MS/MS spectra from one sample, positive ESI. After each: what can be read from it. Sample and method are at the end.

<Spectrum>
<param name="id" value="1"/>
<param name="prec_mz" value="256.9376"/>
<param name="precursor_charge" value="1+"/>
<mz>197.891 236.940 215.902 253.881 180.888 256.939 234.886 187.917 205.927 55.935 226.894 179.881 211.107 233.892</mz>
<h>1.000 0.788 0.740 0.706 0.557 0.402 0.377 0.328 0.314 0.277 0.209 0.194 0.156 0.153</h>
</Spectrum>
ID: Likely inorganic or metal-containing ion. RT 828 s.

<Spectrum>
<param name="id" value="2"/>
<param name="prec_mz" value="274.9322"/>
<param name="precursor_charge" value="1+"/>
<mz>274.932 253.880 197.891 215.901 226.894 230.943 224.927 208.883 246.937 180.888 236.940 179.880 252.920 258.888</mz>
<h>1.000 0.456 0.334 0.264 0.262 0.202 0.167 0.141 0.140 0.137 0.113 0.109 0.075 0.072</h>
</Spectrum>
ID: Likely inorganic or metal-containing ion. RT 831 s.

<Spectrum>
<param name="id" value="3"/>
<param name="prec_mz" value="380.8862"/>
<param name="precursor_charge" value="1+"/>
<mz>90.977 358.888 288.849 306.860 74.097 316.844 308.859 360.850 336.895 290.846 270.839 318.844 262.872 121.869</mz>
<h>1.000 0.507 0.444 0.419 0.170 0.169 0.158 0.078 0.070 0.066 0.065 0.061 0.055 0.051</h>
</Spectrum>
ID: Likely inorganic or metal-containing ion. RT 822 s.

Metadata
Source given for the study: environmental samples
Mass spectrometer: Q Exactive HF
Preparation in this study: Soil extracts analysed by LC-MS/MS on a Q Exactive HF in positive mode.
Material: forest soil
Method: positive mode LC-MS/MS, Q Exactive HF
Setting: forest
Title: Tuebingen Forest Soil Meta-Metabolome
Accession: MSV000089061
